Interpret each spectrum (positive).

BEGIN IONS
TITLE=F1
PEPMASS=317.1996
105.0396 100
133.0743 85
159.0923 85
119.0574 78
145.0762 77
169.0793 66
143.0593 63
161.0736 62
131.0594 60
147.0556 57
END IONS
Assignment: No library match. No confident formula. By mass alone: 145.0762 C9H9N2+. Retention time: 1.0 min.

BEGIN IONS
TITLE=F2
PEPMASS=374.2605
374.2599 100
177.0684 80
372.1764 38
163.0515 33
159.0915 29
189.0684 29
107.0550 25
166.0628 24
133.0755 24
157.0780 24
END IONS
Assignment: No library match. No confident formula. Retention time: 1.2 min.

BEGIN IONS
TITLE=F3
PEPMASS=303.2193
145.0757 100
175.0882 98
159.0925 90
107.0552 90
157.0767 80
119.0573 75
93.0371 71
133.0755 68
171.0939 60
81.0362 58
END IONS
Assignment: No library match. No confident formula. By mass alone: 145.0757 C9H9N2+. Retention time: 0.8 min.

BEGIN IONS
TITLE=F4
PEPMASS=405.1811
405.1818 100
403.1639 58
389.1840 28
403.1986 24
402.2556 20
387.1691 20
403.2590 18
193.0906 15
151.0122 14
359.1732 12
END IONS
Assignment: Best ion formula, uncertain: C24H25N2O4+. This scan alone may not settle the call. Retention time: 0.9 min.

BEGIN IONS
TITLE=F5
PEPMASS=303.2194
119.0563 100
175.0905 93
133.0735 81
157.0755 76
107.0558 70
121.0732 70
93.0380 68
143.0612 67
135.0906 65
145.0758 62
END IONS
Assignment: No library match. No confident formula. By mass alone: 145.0758 C9H9N2+. Retention time: 1.2 min.

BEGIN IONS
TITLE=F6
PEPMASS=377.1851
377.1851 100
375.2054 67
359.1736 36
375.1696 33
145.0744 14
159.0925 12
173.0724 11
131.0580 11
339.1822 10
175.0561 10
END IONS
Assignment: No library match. No confident formula. Losses from the precursor: H2O to 359.1736. Retention time: 1.1 min.

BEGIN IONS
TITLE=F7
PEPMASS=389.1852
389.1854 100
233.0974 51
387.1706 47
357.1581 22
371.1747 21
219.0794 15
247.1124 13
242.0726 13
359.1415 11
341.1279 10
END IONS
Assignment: Best ion formula, uncertain: C24H25N2O3+. This scan alone may not settle the call. Retention time: 0.9 min.

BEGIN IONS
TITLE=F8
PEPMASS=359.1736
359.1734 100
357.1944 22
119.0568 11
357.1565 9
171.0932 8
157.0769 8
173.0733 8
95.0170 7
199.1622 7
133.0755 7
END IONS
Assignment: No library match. No confident formula. Retention time: 1.1 min.

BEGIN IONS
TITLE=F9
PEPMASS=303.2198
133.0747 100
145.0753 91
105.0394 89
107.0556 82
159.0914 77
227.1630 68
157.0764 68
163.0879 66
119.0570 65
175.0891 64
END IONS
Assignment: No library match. No confident formula. Retention time: 0.9 min.

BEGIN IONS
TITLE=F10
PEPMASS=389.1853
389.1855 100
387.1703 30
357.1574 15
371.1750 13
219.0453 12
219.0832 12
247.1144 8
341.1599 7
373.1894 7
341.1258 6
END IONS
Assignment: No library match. No confident formula. Losses from the precursor: H2O to 371.1750, CH4O to 357.1574. Retention time: 1.0 min.

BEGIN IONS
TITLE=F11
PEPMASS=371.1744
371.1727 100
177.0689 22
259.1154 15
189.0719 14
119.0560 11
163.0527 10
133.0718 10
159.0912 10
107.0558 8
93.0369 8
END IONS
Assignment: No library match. No confident formula. Retention time: 1.2 min.

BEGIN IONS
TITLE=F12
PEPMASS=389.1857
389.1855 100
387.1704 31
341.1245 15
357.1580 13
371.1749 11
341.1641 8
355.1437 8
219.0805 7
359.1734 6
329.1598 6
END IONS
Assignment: Best ion formula, uncertain: C24H25N2O3+. Retention time: 0.9 min.

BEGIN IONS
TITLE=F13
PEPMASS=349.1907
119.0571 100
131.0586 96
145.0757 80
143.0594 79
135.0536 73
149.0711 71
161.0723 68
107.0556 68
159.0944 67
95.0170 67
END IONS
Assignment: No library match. No confident formula. By mass alone: 145.0757 C9H9N2+. Retention time: 1.3 min.

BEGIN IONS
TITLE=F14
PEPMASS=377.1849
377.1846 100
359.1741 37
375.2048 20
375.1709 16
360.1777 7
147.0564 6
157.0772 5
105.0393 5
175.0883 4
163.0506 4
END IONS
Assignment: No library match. No confident formula. Losses from the precursor: H2O to 359.1741. Retention time: 1.1 min.

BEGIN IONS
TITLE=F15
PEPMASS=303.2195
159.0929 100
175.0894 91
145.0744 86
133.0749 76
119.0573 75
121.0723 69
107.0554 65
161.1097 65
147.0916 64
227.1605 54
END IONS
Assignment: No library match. No confident formula. Retention time: 1.1 min.

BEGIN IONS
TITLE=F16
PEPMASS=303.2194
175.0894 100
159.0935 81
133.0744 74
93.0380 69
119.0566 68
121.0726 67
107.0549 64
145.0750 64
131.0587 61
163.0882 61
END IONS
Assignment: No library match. No confident formula. Retention time: 1.2 min.

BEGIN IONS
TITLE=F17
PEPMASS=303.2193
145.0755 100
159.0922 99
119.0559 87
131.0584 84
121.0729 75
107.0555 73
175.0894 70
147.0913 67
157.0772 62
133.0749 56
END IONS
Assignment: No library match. No confident formula. Retention time: 0.9 min.

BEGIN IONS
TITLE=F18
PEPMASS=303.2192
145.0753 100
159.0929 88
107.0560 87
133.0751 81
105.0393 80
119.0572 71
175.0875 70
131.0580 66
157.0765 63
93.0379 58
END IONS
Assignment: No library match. No confident formula. Retention time: 1.2 min.

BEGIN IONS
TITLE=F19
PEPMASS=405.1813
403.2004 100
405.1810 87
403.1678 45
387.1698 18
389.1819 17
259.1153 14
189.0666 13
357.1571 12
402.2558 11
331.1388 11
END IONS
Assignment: Best ion formula, uncertain: C24H25N2O4+. This scan alone may not settle the call. Retention time: 0.9 min.

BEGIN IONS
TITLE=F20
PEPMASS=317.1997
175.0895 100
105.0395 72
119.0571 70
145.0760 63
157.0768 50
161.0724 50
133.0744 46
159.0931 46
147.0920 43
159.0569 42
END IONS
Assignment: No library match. No confident formula. By mass alone: 145.0760 C9H9N2+. Retention time: 1.0 min.

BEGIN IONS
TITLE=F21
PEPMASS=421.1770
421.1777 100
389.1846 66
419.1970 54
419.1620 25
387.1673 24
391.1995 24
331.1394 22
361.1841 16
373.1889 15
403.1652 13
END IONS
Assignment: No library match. No confident formula. Losses from the precursor: H2O to 403.1652. Retention time: 0.9 min.

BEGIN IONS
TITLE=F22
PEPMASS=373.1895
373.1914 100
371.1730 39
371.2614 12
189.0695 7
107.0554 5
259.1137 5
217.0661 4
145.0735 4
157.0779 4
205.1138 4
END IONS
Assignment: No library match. No confident formula. Retention time: 1.3 min.

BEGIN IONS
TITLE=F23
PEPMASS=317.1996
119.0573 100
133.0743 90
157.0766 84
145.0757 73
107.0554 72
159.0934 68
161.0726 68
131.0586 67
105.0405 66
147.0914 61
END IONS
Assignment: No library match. No confident formula. By mass alone: 145.0757 C9H9N2+. Retention time: 1.1 min.

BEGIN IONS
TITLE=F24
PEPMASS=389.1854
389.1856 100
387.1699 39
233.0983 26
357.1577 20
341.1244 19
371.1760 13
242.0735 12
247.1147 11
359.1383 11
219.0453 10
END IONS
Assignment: Best ion formula, uncertain: C24H25N2O3+. This scan alone may not settle the call. Retention time: 0.9 min.

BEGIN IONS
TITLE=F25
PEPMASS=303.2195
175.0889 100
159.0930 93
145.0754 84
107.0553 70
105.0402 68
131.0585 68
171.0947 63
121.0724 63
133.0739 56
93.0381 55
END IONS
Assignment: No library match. No confident formula. Retention time: 1.0 min.

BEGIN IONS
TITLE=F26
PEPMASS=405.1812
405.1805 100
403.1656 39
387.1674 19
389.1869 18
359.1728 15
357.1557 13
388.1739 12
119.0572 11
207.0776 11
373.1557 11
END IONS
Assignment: Best ion formula, uncertain: C24H25N2O4+. This scan alone may not settle the call. Retention time: 0.8 min.

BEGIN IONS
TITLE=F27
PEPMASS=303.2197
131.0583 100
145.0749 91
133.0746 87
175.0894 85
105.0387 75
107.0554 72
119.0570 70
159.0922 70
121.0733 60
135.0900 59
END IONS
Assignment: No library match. No confident formula. Retention time: 1.0 min.

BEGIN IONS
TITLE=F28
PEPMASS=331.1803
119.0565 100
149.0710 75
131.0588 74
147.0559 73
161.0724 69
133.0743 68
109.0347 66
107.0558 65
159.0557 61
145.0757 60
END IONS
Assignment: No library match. No confident formula. By mass alone: 145.0757 C9H9N2+. Retention time: 0.8 min.

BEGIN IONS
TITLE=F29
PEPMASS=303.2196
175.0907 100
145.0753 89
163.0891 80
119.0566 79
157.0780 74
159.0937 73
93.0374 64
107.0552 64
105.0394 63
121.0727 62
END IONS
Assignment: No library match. No confident formula. Retention time: 1.2 min.

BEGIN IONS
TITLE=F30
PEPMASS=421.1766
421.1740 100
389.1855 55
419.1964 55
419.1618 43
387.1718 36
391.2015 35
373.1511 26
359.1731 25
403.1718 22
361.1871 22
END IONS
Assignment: Best ion formula, uncertain: C24H25N2O5+. Retention time: 0.9 min.

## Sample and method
Source: Lobophytum sp.
Instrument: maXis
Sample metadata: material: soft coral extract
Title: Soft Coral Lobophytum in Sabang Island 2020
Repository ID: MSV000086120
